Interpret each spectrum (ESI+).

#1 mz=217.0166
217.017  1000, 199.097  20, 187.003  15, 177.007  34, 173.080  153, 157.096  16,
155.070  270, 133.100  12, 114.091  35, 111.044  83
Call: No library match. No confident formula. Fragments with one fitting formula: 111.044 C6H7O2+. RT 30.1 min.

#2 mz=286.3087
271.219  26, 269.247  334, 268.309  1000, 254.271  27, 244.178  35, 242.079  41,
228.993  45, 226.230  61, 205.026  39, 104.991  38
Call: Ion formula C18H40NO+; adduct and structure open. A better scan would help confirm this. RT 30.2 min.

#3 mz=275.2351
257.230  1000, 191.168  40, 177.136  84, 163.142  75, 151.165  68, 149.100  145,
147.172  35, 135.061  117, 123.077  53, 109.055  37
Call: Ion formula C19H31O+; adduct and structure open. A better scan would help confirm this. Some main peaks are unassigned, so the spectrum may be mixed. RT 30.3 min.

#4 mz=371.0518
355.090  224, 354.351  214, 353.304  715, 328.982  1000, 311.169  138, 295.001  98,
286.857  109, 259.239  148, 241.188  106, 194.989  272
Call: Reads as metal adduct ion. A better scan would help confirm this. Confidence 0.76. RT 30.3 min.

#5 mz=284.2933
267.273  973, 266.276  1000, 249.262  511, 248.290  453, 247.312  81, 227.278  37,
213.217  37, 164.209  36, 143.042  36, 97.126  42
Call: Best ion formula, uncertain: C18H38NO+. Some main peaks are unassigned, so the spectrum may be mixed. RT 30.3 min.

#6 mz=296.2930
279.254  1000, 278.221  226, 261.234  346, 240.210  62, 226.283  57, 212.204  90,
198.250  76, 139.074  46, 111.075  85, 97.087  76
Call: Best ion formula, uncertain: C19H38NO+. RT 30.4 min.

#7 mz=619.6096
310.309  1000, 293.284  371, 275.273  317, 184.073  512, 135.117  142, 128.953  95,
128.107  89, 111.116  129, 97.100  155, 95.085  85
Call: Possibly a dimer of the ion at 310.309. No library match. No confident formula. Fragments with one fitting formula: 135.117 C10H15+, 128.107 C7H14NO+, 111.116 C8H15+, 97.100 C7H13+, 95.085 C7H11+. RT 30.4 min.

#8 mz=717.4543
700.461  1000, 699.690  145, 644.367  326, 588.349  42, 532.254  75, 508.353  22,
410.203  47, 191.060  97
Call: Best ion formula, uncertain: C42H61N4O6+. A better scan would help confirm this. RT 30.5 min.

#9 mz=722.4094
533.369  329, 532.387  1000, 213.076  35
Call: [M+Na]+ of C42H57N3O6; best candidate, uncertain: Antioxidant TH-1790, Cc1cc(C(C)(C)C)c(O)c(C)c1Cn1c(=O)n(Cc2c(C)cc(C(C)(C)C)c(O)c2C)c(=O)n(Cc2c(C)cc(C(C)(C)C)c(O)c2C)c1=O. Class: Benzene and substituted derivatives. A better scan would help confirm this. Confidence 0.52. RT 30.5 min.
Ranked candidates for C42H57N3O6 [M+Na]+: 52% Antioxidant TH-1790, Cc1cc(C(C)(C)C)c(O)c(C)c1Cn1c(=O)n(Cc2c(C)cc(C(C)(C)C)c(O)c2C)c(=O)n(Cc2c(C)cc(C(C)(C)C)c(O)c2C)c1=O; 3% CCc1cc(Cn2c(=O)n(Cc3cc(CC)c(O)c(C(C)(C)C)c3)c(=O)n(Cc3cc(CC)c(O)c(C(C)(C)C)c3)c2=O)cc(C(C)(C)C)c1O; 3% CC(C)c1cc(Cn2c(=O)n(Cc3cc(C(C)C)c(O)c(C(C)C)c3)c(=O)n(Cc3cc(C(C)C)c(O)c(C(C)C)c3)c2=O)cc(C(C)C)c1O; 42% other
Peaks: 533.369 C32H50N2NaO3+

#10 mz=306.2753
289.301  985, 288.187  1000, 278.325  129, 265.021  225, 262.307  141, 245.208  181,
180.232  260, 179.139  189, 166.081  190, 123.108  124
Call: Best ion formula, uncertain: C18H37NNaO+. Another ion of the same compound would help confirm this. Some main peaks are unassigned, so the spectrum may be mixed. RT 30.7 min.

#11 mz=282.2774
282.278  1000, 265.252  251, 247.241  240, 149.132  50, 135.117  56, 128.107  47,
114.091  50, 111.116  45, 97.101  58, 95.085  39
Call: Tentatively the lipid FA 18:1 amide (C18H35NO, [M+H]+). Confidence 0.61. RT 30.8 min.
Peaks: 95.085 C7H11+; 97.101 C7H13+; 111.116 C8H15+; 114.091 C6H12NO+; 128.107 C7H14NO+; 135.117 C10H15+; 149.132 C11H17+; 247.241 C18H31+; 265.252 C18H33O+; 282.278 C18H36NO+ precursor

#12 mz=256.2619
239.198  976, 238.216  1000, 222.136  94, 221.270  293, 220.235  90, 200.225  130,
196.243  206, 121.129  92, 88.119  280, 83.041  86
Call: Best ion formula, uncertain: C16H34NO+. Some main peaks are unassigned, so the spectrum may be mixed. RT 30.8 min.

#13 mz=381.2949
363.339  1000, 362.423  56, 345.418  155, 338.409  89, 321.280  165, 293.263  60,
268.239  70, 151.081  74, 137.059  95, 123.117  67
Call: Ion formula C21H42NaO4+; adduct and structure open. Another ion of the same compound would help confirm this. RT 30.8 min.

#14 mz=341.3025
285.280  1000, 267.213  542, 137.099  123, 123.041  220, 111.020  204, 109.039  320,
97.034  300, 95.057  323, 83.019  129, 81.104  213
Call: Ion formula C21H41O3+; adduct and structure open. A better scan would help confirm this. Some main peaks are unassigned, so the spectrum may be mixed. RT 30.9 min.

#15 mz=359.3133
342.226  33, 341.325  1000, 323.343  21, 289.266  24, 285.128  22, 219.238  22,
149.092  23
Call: Ion formula C21H43O4+; adduct and structure open. A better scan would help confirm this. Some main peaks are unassigned, so the spectrum may be mixed. RT 30.9 min.

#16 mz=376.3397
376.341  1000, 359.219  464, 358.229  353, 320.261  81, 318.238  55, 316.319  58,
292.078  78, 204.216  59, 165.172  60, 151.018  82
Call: Best ion formula, uncertain: C21H46NO4+. A better scan would help confirm this. RT 31.0 min.

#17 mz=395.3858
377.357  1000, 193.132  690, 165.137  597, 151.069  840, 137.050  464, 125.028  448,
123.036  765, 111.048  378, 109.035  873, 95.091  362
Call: Ion formula C26H51O2+; adduct and structure open. A better scan would help confirm this. Some main peaks are unassigned, so the spectrum may be mixed. RT 31.1 min.

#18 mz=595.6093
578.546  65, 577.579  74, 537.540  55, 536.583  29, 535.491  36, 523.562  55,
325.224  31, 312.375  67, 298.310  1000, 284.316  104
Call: Best ion formula, uncertain: C38H79N2O2+. Confidence 0.80. RT 31.1 min.
Peaks: 298.310 C19H40NO+

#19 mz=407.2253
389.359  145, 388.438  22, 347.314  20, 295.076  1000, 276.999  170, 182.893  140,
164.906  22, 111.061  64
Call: Ion formula C20H39O4S2+; adduct and structure open. A better scan would help confirm this. Some main peaks are unassigned, so the spectrum may be mixed. RT 31.1 min.

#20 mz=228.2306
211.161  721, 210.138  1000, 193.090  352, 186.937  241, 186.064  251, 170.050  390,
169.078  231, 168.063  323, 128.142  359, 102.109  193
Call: Best ion formula, uncertain: C14H30NO+. Some main peaks are unassigned, so the spectrum may be mixed. RT 31.2 min.

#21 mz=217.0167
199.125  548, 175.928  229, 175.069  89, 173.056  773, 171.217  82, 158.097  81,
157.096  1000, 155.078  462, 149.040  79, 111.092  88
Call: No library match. No confident formula. RT 31.2 min.

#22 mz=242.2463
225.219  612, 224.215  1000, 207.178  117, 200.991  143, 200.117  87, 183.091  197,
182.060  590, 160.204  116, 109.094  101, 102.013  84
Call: Best ion formula, uncertain: C15H32NO+. RT 31.3 min.

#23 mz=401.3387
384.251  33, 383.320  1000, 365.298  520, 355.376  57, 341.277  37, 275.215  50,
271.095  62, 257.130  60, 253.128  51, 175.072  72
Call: Ion formula C27H45O2+; adduct and structure open. A better scan would help confirm this. Some main peaks are unassigned, so the spectrum may be mixed. RT 31.4 min.

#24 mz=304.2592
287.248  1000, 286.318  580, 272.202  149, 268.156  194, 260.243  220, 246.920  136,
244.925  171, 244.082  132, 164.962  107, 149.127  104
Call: Ion formula C18H35NNaO+; adduct and structure open. Another ion of the same compound would help confirm this. Some main peaks are unassigned, so the spectrum may be mixed. RT 31.4 min.

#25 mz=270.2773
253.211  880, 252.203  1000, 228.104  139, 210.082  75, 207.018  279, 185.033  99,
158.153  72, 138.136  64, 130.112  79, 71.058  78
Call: Best ion formula, uncertain: C17H36NO+. A better scan would help confirm this. Some main peaks are unassigned, so the spectrum may be mixed. RT 31.4 min.

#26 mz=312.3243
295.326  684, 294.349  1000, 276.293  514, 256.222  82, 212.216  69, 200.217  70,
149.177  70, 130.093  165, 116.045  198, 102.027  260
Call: Best ion formula, uncertain: C20H42NO+. A better scan would help confirm this. Some main peaks are unassigned, so the spectrum may be mixed. RT 31.5 min.

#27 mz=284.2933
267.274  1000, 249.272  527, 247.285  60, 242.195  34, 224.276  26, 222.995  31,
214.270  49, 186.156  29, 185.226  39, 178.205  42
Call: Best ion formula, uncertain: C18H38NO+. Some main peaks are unassigned, so the spectrum may be mixed. RT 31.5 min.

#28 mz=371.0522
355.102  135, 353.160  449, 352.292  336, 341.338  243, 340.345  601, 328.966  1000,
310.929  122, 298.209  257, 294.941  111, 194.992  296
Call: Reads as metal adduct ion. A better scan would help confirm this. Confidence 0.76. RT 31.5 min.

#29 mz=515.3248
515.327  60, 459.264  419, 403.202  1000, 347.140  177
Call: Likely formula C31H47O4P ([M+H]+, ion C31H48O4P+). Confidence 0.85. RT 31.7 min.
Peaks: 347.140 C19H24O4P+; 403.202 C23H32O4P+; 459.264 C27H40O4P+; 515.327 C31H48O4P+ precursor

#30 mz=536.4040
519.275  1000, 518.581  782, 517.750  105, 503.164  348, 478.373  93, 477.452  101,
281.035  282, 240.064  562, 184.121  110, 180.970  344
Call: Best ion formula, uncertain: C28H59NO6P+. RT 31.8 min.

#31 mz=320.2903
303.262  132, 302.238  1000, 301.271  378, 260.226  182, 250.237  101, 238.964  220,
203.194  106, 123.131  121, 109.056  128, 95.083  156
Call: Best ion formula, uncertain: C19H39NNaO+. Another ion of the same compound would help confirm this. RT 32.0 min.

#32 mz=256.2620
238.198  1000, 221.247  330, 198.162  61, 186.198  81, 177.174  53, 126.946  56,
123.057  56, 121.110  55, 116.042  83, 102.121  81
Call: Best ion formula, uncertain: C16H34NO+. Some main peaks are unassigned, so the spectrum may be mixed. RT 32.0 min.

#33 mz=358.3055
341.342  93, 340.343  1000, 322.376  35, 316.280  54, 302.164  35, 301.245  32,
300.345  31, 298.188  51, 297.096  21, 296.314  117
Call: Ion formula C22H41NNaO+; adduct and structure open. Another ion of the same compound would help confirm this. RT 32.1 min.

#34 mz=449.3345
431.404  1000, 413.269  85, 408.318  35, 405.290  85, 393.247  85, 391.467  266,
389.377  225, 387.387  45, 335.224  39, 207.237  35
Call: Best ion formula, uncertain: C26H45N2O4+. A better scan would help confirm this. Some main peaks are unassigned, so the spectrum may be mixed. RT 32.1 min.

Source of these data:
Organism or sample type: Homo sapiens
Acquired on: LTQ Orbitrap Velos
Treatment: MERS-CoV delta16 mutant infection
Material: Calu-3 2B4 cells
Method: lipidomics, positive mode
Time: 7 hours
Project: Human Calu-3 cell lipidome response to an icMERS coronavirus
